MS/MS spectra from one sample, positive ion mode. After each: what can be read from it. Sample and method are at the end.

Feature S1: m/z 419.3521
Peak: 57.0698 / 20 = C4H9+
Peak: 59.0633 / 4
Peak: 60.0620 / 3
Peak: 71.0853 / 20 = C5H11+
Peak: 85.1001 / 4
Peak: 86.1029 / 4
Peak: 93.0322 / 4
Peak: 107.0493 / 100 = C7H7O+
Peak: 108.0523 / 6
Peak: 121.0648 / 15 = C8H9O+
Peak: 122.0685 / 3
Peak: 127.0789 / 4
Peak: 149.0234 / 20
Peak: 149.0592 / 20 = C9H9O2+
Peak: 150.0283 / 7
Peak: 151.0245 / 3
Peak: 167.0759 / 6
Peak: 365.1712 / 4
Annotation: Ion C27H47O3+, likely [M+H]+ of C27H46O3; structure open. Likely class: Fatty Acyls. Confidence 0.95. tR 20.8 min.
Possible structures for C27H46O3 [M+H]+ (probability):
octadecyl 3-(4-hydroxyphenyl)propanoate, CCCCCCCCCCCCCCCCCCOC(=O)CCc1ccc(O)cc1 (29%)
none of these (71%)

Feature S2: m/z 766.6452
Peak: 81.0702 / 77 = C6H9+
Peak: 83.0844 / 21
Peak: 93.0694 / 12 = C7H9+
Peak: 95.0860 / 37 = C7H11+
Peak: 107.0853 / 28 = C8H11+
Peak: 109.1011 / 52 = C8H13+
Peak: 121.1003 / 31 = C9H13+
Peak: 123.1171 / 31 = C9H15+
Peak: 135.1171 / 27 = C10H15+
Peak: 137.1326 / 34 = C10H17+
Peak: 149.1318 / 51 = C11H17+
Peak: 151.0755 / 100 = C9H11O2+
Peak: 159.1156 / 14
Peak: 161.1295 / 10
Peak: 163.1488 / 13 = C12H19+
Peak: 175.1473 / 10 = C13H19+
Peak: 177.0901 / 9 = C11H13O2+
Peak: 177.1634 / 21 = C13H21+
Peak: 189.1636 / 29 = C14H21+
Peak: 191.1060 / 14 = C12H15O2+
Peak: 327.2304 / 9 = C22H31O2+
Peak: 766.6521 / 10 = precursor
Annotation: [M+NH4]+ of C53H80O2; best candidate, uncertain: Plastoquinone, CC(C)=CCCC(C)=CCCC(C)=CCCC(C)=CCCC(C)=CCCC(C)=CCCC(C)=CCCC(C)=CCCC(C)=CCC1=CC(=O)C(C)=C(C)C1=O. Likely class: Prenol lipids. Confidence 0.65. tR 20.9 min.
Possible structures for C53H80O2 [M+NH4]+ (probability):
Plastoquinone, CC(C)=CCCC(C)=CCCC(C)=CCCC(C)=CCCC(C)=CCCC(C)=CCCC(C)=CCCC(C)=CCCC(C)=CCC1=CC(=O)C(C)=C(C)C1=O (65%)
none of these (35%)

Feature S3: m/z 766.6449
Peak: 81.0694 / 40 = C6H9+
Peak: 93.0702 / 33 = C7H9+
Peak: 95.0849 / 99 = C7H11+
Peak: 97.1002 / 22 = C7H13+
Peak: 109.1002 / 41 = C8H13+
Peak: 121.1015 / 42 = C9H13+
Peak: 123.1161 / 26 = C9H15+
Peak: 135.1177 / 32
Peak: 137.1329 / 32 = C10H17+
Peak: 149.1327 / 52 = C11H17+
Peak: 151.0752 / 100 = C9H11O2+
Peak: 152.0800 / 29
Peak: 161.1306 / 18
Peak: 163.1480 / 28 = C12H19+
Peak: 177.0899 / 21 = C11H13O2+
Peak: 177.1652 / 20
Peak: 189.1626 / 18 = C14H21+
Peak: 191.1029 / 18
Peak: 203.1070 / 19 = C13H15O2+
Peak: 203.1850 / 16
Peak: 495.4360 / 23
Peak: 766.6526 / 23 = precursor
Annotation: [M+NH4]+ of C53H80O2; best candidate, uncertain: Plastoquinone, CC(C)=CCCC(C)=CCCC(C)=CCCC(C)=CCCC(C)=CCCC(C)=CCCC(C)=CCCC(C)=CCCC(C)=CCC1=CC(=O)C(C)=C(C)C1=O. Likely class: Prenol lipids. Confidence 0.63. tR 20.9 min.
Possible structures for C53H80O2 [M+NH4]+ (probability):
Plastoquinone, CC(C)=CCCC(C)=CCCC(C)=CCCC(C)=CCCC(C)=CCCC(C)=CCCC(C)=CCCC(C)=CCCC(C)=CCC1=CC(=O)C(C)=C(C)C1=O (63%)
none of these (37%)

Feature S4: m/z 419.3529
Peak: 57.0687 / 11
Peak: 71.0848 / 5 = C5H11+
Peak: 73.0644 / 5 = C4H9O+
Peak: 80.9486 / 5
Peak: 90.9760 / 8
Peak: 95.0495 / 9 = C6H7O+
Peak: 97.0708 / 8
Peak: 99.1338 / 5
Peak: 107.0489 / 100 = C7H7O+
Peak: 108.0527 / 5
Peak: 121.0632 / 11
Peak: 127.1484 / 6 = C9H19+
Peak: 133.0698 / 6
Peak: 149.0222 / 29
Peak: 149.0589 / 29 = C9H9O2+
Peak: 158.9651 / 4
Peak: 167.0733 / 7
Peak: 175.1485 / 5 = C13H19+
Peak: 216.9178 / 4
Peak: 233.1605 / 5
Peak: 242.9306 / 4
Peak: 401.2454 / 4
Annotation: Ion C27H47O3+, likely [M+H]+ of C27H46O3; structure open. Likely class: Fatty Acyls. This scan alone may not settle the call. Confidence 0.90. tR 20.8 min.
Possible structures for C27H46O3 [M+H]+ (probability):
octadecyl 3-(4-hydroxyphenyl)propanoate, CCCCCCCCCCCCCCCCCCOC(=O)CCc1ccc(O)cc1 (26%)
none of these (74%)

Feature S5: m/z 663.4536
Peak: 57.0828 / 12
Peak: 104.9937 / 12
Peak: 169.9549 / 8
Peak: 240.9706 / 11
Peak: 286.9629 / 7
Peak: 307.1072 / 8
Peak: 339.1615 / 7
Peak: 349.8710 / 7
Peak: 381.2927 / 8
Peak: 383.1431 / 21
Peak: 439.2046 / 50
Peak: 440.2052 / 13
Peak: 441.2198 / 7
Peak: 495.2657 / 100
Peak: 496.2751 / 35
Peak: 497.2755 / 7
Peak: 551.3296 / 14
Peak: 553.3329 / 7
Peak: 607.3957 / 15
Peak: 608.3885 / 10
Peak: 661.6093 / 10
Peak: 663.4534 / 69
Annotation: Ion formula C42H64O4P+; adduct and structure open. tR 20.7 min.

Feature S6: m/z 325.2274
Peak: 58.0648 / 13 = C3H8N+
Peak: 59.0611 / 15 = C2H7N2+
Peak: 67.0566 / 9
Peak: 75.0446 / 6
Peak: 84.0803 / 10 = C5H10N+
Peak: 86.0965 / 75 = C5H12N+
Peak: 87.1002 / 10
Peak: 91.0549 / 100 = C7H7+ benzyl/tropylium
Peak: 92.0574 / 7
Peak: 95.0844 / 5 = C7H11+
Peak: 98.9203 / 6
Peak: 98.9841 / 61
Peak: 109.0993 / 10
Peak: 149.0945 / 7
Peak: 161.1312 / 7
Peak: 174.9899 / 7
Peak: 221.1203 / 5
Peak: 233.1656 / 23
Peak: 234.1638 / 8
Peak: 242.2453 / 5
Peak: 273.1221 / 5
Peak: 325.2275 / 19 = precursor
Annotation: Likely Denatonium, CC[N+](CC)(CC(=O)Nc1c(C)cccc1C)Cc1ccccc1 (C21H29N2O, [M]+). This scan alone may not settle the call. Confidence 0.72. tR 20.7 min.
Possible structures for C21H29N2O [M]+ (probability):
Denatonium, CC[N+](CC)(CC(=O)Nc1c(C)cccc1C)Cc1ccccc1 (72%)
none of these (28%)

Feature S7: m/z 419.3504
Peak: 45.0546 / 5
Peak: 57.0692 / 6 = C4H9+
Peak: 71.0867 / 7
Peak: 85.1008 / 16 = C6H13+
Peak: 90.9767 / 10
Peak: 107.0485 / 100 = C7H7O+
Peak: 107.0690 / 8
Peak: 108.0516 / 29
Peak: 121.0619 / 4
Peak: 126.0926 / 6
Peak: 145.0967 / 5
Peak: 149.0229 / 32
Peak: 149.0593 / 16 = C9H9O2+
Peak: 150.0270 / 7
Peak: 150.0615 / 4
Peak: 158.9899 / 5
Peak: 164.9208 / 4
Peak: 167.0661 / 6
Peak: 168.0732 / 6
Peak: 353.1124 / 4
Peak: 363.1678 / 5
Peak: 400.3407 / 5
Annotation: Ion C27H47O3+, likely [M+H]+ of C27H46O3; structure open. This scan alone may not settle the call. Confidence 0.92. tR 20.8 min.
Possible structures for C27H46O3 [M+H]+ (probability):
octadecyl 3-(4-hydroxyphenyl)propanoate, CCCCCCCCCCCCCCCCCCOC(=O)CCc1ccc(O)cc1 (30%)
3-(4-octadecoxyphenyl)propanoic acid, CCCCCCCCCCCCCCCCCCOc1ccc(CCC(=O)O)cc1 (3%)
none of these (67%)

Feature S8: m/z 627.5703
Peak: 57.0705 / 5 = C4H9+
Peak: 69.0693 / 5 = C5H9+
Peak: 133.0985 / 4
Peak: 138.0698 / 6
Peak: 151.0747 / 100 = C9H11O2+
Peak: 151.1106 / 5 = C10H15O+
Peak: 153.0872 / 7
Peak: 287.1979 / 3
Peak: 315.0999 / 3
Peak: 417.3720 / 32 = C28H49O2+
Peak: 418.3784 / 15 = C28H50O2+•
Peak: 483.2586 / 4
Peak: 528.2819 / 4
Peak: 611.2925 / 3
Peak: 627.5719 / 9 = precursor
Annotation: Ion C42H75O3+, likely [M+H]+ of C42H74O3; structure open. This scan alone may not settle the call. Confidence 0.89. tR 20.9 min.
Possible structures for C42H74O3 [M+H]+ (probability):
CCCCCCCCCCCCCC(=O)Oc1cc2c(c(C)c1C)OC(C)(CCCC(C)CCCC(C)CCCC(C)C)CC2 (in silico) (11%)
none of these (89%)

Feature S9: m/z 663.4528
Peak: 57.0700 / 11 = C4H9+
Peak: 58.0735 / 10
Peak: 59.0625 / 7
Peak: 121.1012 / 7 = C9H13+
Peak: 155.0419 / 13
Peak: 177.1643 / 6 = C13H21+
Peak: 245.2220 / 9
Peak: 291.2169 / 8
Peak: 307.1041 / 7
Peak: 373.3083 / 7
Peak: 400.8146 / 7
Peak: 439.2029 / 77 = C26H32O4P+
Peak: 440.2045 / 20
Peak: 441.2253 / 8
Peak: 463.9380 / 6
Peak: 495.2651 / 100 = C30H40O4P+
Peak: 496.2687 / 35
Peak: 551.3374 / 20
Peak: 552.3292 / 9
Peak: 607.3925 / 20 = C38H56O4P+
Peak: 657.1493 / 7
Peak: 663.4556 / 71 = precursor
Annotation: Ion C42H64O4P+, likely [M+H]+ of C42H63O4P; structure open. Likely class: Organic phosphoric acids and derivatives. Confidence 0.81. tR 20.7 min.
Possible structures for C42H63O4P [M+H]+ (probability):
Tris(2,4-di-tert-butylphenyl)phosphate, CC(C)(C)c1ccc(OP(=O)(Oc2ccc(C(C)(C)C)cc2C(C)(C)C)Oc2ccc(C(C)(C)C)cc2C(C)(C)C)c(C(C)(C)C)c1 (14%)
tris(2,6-ditert-butylphenyl) phosphate, CC(C)(C)c1cccc(C(C)(C)C)c1OP(=O)(Oc1c(C(C)(C)C)cccc1C(C)(C)C)Oc1c(C(C)(C)C)cccc1C(C)(C)C (3%)
none of these (83%)

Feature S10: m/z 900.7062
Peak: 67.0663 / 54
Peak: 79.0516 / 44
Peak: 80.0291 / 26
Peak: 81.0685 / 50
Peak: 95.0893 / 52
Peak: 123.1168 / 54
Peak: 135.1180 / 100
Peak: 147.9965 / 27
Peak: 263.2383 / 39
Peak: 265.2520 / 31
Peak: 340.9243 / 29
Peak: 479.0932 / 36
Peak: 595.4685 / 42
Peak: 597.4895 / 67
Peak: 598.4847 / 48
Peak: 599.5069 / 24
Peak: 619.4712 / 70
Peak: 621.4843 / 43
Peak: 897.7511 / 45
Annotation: Best ion formula, uncertain: C58H94NO6+. tR 20.6 min.

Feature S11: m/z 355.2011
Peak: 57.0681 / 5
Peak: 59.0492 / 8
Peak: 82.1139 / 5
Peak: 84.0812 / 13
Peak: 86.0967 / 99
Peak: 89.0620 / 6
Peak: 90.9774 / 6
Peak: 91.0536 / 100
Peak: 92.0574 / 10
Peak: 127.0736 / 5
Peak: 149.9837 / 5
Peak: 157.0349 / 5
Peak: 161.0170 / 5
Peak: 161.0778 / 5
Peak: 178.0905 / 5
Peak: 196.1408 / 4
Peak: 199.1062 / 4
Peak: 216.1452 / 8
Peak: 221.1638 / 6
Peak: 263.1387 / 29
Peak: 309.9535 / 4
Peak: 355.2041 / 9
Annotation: Ranked ion formulas (unconfirmed): C21H27N2O3+ (56% of fragment height). Top candidate: [M+H]+ of C21H26N2O3. Under C21H27N2O3+: fragment formulas: 263.1387 C14H19N2O3+, 221.1638 C13H21N2O+, 91.0536 C7H7+, 86.0967 C5H12N+, 84.0812 C5H10N+, 59.0492 C3H7O+. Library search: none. tR 20.6 min.

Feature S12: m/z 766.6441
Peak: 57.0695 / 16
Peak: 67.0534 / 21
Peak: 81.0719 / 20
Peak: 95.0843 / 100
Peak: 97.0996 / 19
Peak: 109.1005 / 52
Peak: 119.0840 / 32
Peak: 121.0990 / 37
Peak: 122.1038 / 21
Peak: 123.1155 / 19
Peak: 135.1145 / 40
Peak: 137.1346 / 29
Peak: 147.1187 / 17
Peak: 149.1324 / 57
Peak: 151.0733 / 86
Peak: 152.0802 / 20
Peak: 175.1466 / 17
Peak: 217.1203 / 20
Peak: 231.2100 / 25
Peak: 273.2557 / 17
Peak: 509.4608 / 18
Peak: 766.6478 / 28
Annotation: Best ion formula, uncertain: C53H84NO2+. This scan alone may not settle the call. tR 20.9 min.

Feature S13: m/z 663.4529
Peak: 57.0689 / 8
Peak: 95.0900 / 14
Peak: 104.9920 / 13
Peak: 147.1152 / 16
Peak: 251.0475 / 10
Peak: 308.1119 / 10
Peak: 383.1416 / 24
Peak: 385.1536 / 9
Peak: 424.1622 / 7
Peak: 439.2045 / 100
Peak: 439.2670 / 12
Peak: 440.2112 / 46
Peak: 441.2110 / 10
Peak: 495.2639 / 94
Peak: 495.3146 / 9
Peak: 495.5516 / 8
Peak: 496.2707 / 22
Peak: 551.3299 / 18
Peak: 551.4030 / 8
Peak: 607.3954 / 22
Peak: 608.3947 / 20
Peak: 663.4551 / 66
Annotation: Best ion formula, uncertain: C42H64O4P+. tR 20.7 min.

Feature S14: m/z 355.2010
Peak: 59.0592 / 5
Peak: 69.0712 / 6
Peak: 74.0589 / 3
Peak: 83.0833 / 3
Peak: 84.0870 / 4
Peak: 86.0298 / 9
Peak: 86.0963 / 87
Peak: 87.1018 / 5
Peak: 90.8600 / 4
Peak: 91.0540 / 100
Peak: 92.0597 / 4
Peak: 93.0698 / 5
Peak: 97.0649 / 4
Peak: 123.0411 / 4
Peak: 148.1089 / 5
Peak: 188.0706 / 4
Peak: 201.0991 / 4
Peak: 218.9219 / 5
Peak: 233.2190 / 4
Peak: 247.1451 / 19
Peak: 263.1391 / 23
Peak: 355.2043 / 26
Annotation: Ranked ion formulas (unconfirmed): C21H27N2O3+ (52% of fragment height). Top candidate: [M+H]+ of C21H26N2O3. Under C21H27N2O3+: peaks explained: 263.1391 C14H19N2O3+, 97.0649 C6H9O+, 93.0698 C7H9+, 91.0540 C7H7+, 86.0963 C5H12N+. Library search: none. tR 20.8 min.

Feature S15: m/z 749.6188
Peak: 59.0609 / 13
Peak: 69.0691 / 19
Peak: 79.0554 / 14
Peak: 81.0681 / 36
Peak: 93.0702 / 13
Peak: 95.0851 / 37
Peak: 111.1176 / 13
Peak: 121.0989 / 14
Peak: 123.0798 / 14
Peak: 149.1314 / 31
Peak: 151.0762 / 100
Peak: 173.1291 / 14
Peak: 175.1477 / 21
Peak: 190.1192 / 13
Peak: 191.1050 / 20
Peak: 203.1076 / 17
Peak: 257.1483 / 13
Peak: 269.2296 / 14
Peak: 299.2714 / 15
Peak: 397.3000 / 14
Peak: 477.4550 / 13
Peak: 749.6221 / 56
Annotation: Best ion formula, uncertain: C53H81O2+. This scan alone may not settle the call. tR 20.9 min.

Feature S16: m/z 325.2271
Peak: 58.0669 / 5
Peak: 75.0469 / 3
Peak: 84.0811 / 9 = C5H10N+
Peak: 86.0961 / 93 = C5H12N+
Peak: 90.9669 / 6
Peak: 91.0540 / 100 = C7H7+ benzyl/tropylium
Peak: 92.0575 / 14
Peak: 98.9847 / 29
Peak: 116.9921 / 5
Peak: 123.1206 / 5
Peak: 157.1255 / 5
Peak: 168.0624 / 4
Peak: 233.0857 / 3
Peak: 233.1653 / 36 = C14H21N2O+
Peak: 233.1875 / 5
Peak: 234.1690 / 7
Peak: 295.1475 / 4
Peak: 307.1277 / 7
Peak: 325.2288 / 18 = precursor
Annotation: Likely Denatonium, CC[N+](CC)(CC(=O)Nc1c(C)cccc1C)Cc1ccccc1 (C21H29N2O, [M]+). Likely class: Carboxylic acids and derivatives. Confidence 0.89. tR 20.7 min.
Possible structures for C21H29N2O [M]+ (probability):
Denatonium, CC[N+](CC)(CC(=O)Nc1c(C)cccc1C)Cc1ccccc1 (89%)
none of these (11%)

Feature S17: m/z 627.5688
Peak: 58.0750 / 6
Peak: 69.0731 / 6
Peak: 83.0856 / 8 = C6H11+
Peak: 89.0621 / 5
Peak: 99.0445 / 5 = C5H7O2+
Peak: 125.0239 / 4
Peak: 125.1324 / 5 = C9H17+
Peak: 133.0863 / 4
Peak: 137.0066 / 7
Peak: 151.0760 / 100 = C9H11O2+
Peak: 152.0781 / 6
Peak: 165.0904 / 13 = C10H13O2+
Peak: 241.1353 / 5
Peak: 283.1579 / 4
Peak: 288.9169 / 5
Peak: 350.8316 / 5
Peak: 361.2738 / 6 = C23H37O3+
Peak: 362.2846 / 6
Peak: 417.3728 / 71 = C28H49O2+
Peak: 417.4371 / 5
Peak: 418.3771 / 22
Peak: 627.5688 / 23 = precursor
Annotation: Best ion formula, uncertain: C42H75O3+. Likely class: Prenol lipids. Confidence 0.61. tR 20.9 min.

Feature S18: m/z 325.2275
Peak: 57.0705 / 11 = C4H9+
Peak: 77.0038 / 10
Peak: 77.0140 / 11 = C4HN2+
Peak: 86.0964 / 100 = C5H12N+
Peak: 91.0537 / 81 = C7H7+ benzyl/tropylium
Peak: 92.0574 / 31
Peak: 95.0828 / 8
Peak: 97.0642 / 28 = C6H9O+
Peak: 98.9833 / 28
Peak: 107.0710 / 11
Peak: 109.0993 / 9
Peak: 113.0585 / 13
Peak: 120.0808 / 9 = C8H10N+
Peak: 135.0793 / 11 = C9H11O+
Peak: 143.0713 / 10
Peak: 153.0954 / 8
Peak: 176.1508 / 8
Peak: 186.2224 / 14
Peak: 187.0518 / 11
Peak: 233.1656 / 51
Peak: 234.1778 / 11
Peak: 325.2257 / 24 = precursor
Annotation: Likely Denatonium, CC[N+](CC)(CC(=O)Nc1c(C)cccc1C)Cc1ccccc1 (C21H29N2O, [M]+). Likely class: Carboxylic acids and derivatives. Confidence 0.82. tR 20.7 min.
Possible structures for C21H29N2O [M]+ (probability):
Denatonium, CC[N+](CC)(CC(=O)Nc1c(C)cccc1C)Cc1ccccc1 (82%)
none of these (18%)

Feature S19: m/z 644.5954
Peak: 56.0570 / 7
Peak: 69.0697 / 8 = C5H9+
Peak: 71.1024 / 12
Peak: 80.0598 / 9
Peak: 81.0698 / 8 = C6H9+
Peak: 85.1028 / 9
Peak: 97.1077 / 8
Peak: 99.0611 / 8
Peak: 112.0491 / 9
Peak: 135.0756 / 6
Peak: 151.0748 / 100 = C9H11O2+
Peak: 152.0797 / 23
Peak: 153.0914 / 67 = C9H13O2+
Peak: 197.0806 / 7
Peak: 390.8475 / 11
Peak: 417.3728 / 53 = C28H49O2+
Peak: 418.3758 / 12
Peak: 439.3050 / 8
Peak: 465.2179 / 9
Peak: 627.5817 / 22
Peak: 628.5790 / 20 = C42H76O3+•
Peak: 634.8851 / 10
Annotation: Best ion formula, uncertain: C42H78NO3+. Confidence 0.61. tR 20.9 min.
Possible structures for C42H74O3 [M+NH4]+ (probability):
CCCCCCCCCCCCCCCC(=O)Oc1ccc2c(c1)CCC(C)(CCCC(C)CCCC(C)CCCC(C)C)O2 (14%)
none of these (86%)

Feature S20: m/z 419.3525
Peak: 57.0703 / 9 = C4H9+
Peak: 59.0600 / 5
Peak: 71.0342 / 11
Peak: 71.0856 / 6 = C5H11+
Peak: 72.0902 / 9
Peak: 81.0777 / 7
Peak: 85.1022 / 14
Peak: 90.9759 / 5
Peak: 91.0533 / 5 = C7H7+
Peak: 99.0455 / 4
Peak: 107.0487 / 100 = C7H7O+
Peak: 108.0521 / 11
Peak: 108.0869 / 8
Peak: 121.0624 / 10
Peak: 124.1217 / 5
Peak: 127.1488 / 5 = C9H19+
Peak: 149.0254 / 10
Peak: 149.0589 / 13 = C9H9O2+
Peak: 149.0819 / 4
Peak: 165.0193 / 6
Peak: 171.1413 / 4
Peak: 185.0547 / 5
Annotation: Ion C27H47O3+, likely [M+H]+ of C27H46O3; structure open. This scan alone may not settle the call. Confidence 0.73. tR 20.8 min.
Possible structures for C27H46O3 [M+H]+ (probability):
octadecyl 3-(4-hydroxyphenyl)propanoate, CCCCCCCCCCCCCCCCCCOC(=O)CCc1ccc(O)cc1 (24%)
3-(4-octadecoxyphenyl)propanoic acid, CCCCCCCCCCCCCCCCCCOc1ccc(CCC(=O)O)cc1 (3%)
none of these (73%)

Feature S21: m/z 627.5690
Peak: 57.0688 / 5 = C4H9+
Peak: 97.1032 / 4
Peak: 122.0141 / 4
Peak: 124.1157 / 4
Peak: 128.9556 / 4
Peak: 135.0806 / 6 = C9H11O+
Peak: 139.0740 / 11
Peak: 151.0755 / 100 = C9H11O2+
Peak: 152.0772 / 9
Peak: 272.0852 / 4
Peak: 282.0483 / 4
Peak: 355.2801 / 4
Peak: 361.2753 / 6
Peak: 362.2816 / 7
Peak: 366.9905 / 4
Peak: 417.3729 / 71 = C28H49O2+
Peak: 418.3737 / 27
Peak: 419.3832 / 3
Peak: 432.3979 / 4
Peak: 492.8792 / 3
Peak: 513.0140 / 3
Peak: 627.5670 / 4 = precursor
Annotation: Best ion formula, uncertain: C42H75O3+. Likely class: Prenol lipids. Confidence 0.61. tR 20.9 min.

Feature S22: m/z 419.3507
Peak: 59.0592 / 3
Peak: 71.0855 / 17 = C5H11+
Peak: 84.9644 / 5
Peak: 85.1012 / 7 = C6H13+
Peak: 107.0490 / 100 = C7H7O+
Peak: 107.0924 / 7
Peak: 108.0520 / 11
Peak: 111.0433 / 4 = C6H7O2+
Peak: 121.0638 / 3
Peak: 128.1521 / 3
Peak: 133.0184 / 4
Peak: 145.0492 / 6
Peak: 149.0258 / 9
Peak: 149.0592 / 20 = C9H9O2+
Peak: 149.0783 / 4
Peak: 150.0253 / 5
Peak: 151.0344 / 3
Peak: 167.0732 / 5
Peak: 251.2506 / 4
Peak: 253.0610 / 4
Annotation: Ion C27H47O3+, likely [M+H]+ of C27H46O3; structure open. This scan alone may not settle the call. Confidence 0.92. tR 20.6 min.
Possible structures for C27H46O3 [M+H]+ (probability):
octadecyl 3-(4-hydroxyphenyl)propanoate, CCCCCCCCCCCCCCCCCCOC(=O)CCc1ccc(O)cc1 (30%)
3-(4-octadecoxyphenyl)propanoic acid, CCCCCCCCCCCCCCCCCCOc1ccc(CCC(=O)O)cc1 (3%)
none of these (67%)

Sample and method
Species: Nepenthes x ventrata
Instrument: Bruker Daltonics maXis series
Material: leaf blade
Extract: non-polar (MTBE)
Time: 72 h
Method: diluted 1:10 injection, positive mode
Treatment: fed Drosophila melanogaster
Dataset: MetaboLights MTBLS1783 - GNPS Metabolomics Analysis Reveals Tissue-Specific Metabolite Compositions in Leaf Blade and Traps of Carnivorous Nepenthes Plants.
